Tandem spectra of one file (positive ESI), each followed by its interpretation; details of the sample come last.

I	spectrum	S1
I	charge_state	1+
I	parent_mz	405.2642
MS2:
81.0706; 13% (C6H9+)
86.0606; 17%
93.0704; 13% (C7H9+)
95.0861; 16% (C7H11+)
104.0711; 66%
105.0755; 12%
107.0860; 11% (C8H11+)
109.1015; 12% (C8H13+)
145.1013; 11% (C11H13+)
159.1169; 14% (C12H15+)
243.1382; 11% (C16H19O2+)
277.2172; 15% (C18H29O2+)
305.2268; 32% (C23H29+)
323.2371; 41% (C23H31O+)
333.2213; 28% (C24H29O+)
351.2319; 100% (C24H31O2+)
369.2425; 77% (C24H33O3+)
387.2539; 56% (C24H35O4+)
ID: C24H37O5+; most likely C24H36O5 as [M+H]+. No structure assigned. Likely class: Steroids and steroid derivatives. Confidence 0.95. RT 6.4 min.
Chance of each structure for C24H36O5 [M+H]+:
3alpha,11-Dihydroxy-12-oxo-5beta-chol-9(11)-en-24-oic Acid, CC(CCC(=O)O)C1CCC2C3CCC4CC(O)CCC4(C)C3=C(O)C(=O)C12C (18%)
7beta-hydroxy-3,12-dioxo-5beta-cholan-24-oate, CC(CCC(=O)O)C1CCC2C3C(O)CC4CC(=O)CCC4(C)C3CC(=O)C12C (12%)
not listed (70%)

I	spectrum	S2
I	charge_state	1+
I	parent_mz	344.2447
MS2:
99.0790; 7%
138.0894; 7%
174.1492; 5% (C9H20NO2+)
182.1541; 22% (C11H20NO+)
194.1541; 6% (C12H20NO+)
228.1596; 10% (C12H22NO3+)
264.2321; 4% (C17H30NO+)
280.2272; 7% (C17H30NO2+)
326.2328; 100% (C18H32NO4+)
344.2435; 28% (C18H34NO5+ (precursor))
ID: C18H34NO5+; most likely C18H33NO5 as [M+H]+. No structure assigned. Confidence 0.83. RT 6.3 min.

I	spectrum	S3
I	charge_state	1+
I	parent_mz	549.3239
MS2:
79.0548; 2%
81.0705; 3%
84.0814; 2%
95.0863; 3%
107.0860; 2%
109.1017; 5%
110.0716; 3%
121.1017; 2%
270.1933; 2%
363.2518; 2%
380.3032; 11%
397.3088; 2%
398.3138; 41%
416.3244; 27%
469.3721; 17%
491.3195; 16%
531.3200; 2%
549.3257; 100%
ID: Best ion formula, uncertain: C38H42N2Na+. Another ion of the same compound would help confirm this. RT 6.4 min.

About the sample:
Organism or sample type: Mus musculus
Mass spectrometer: Q Exactive
Preparation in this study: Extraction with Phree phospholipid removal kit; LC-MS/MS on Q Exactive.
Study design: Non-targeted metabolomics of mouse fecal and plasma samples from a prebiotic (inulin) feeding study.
Run details: treatment: inulin prebiotic; material: feces; extract: Phree phospholipid removal kit
Dataset: Plasma and Fecal Samples
Accession: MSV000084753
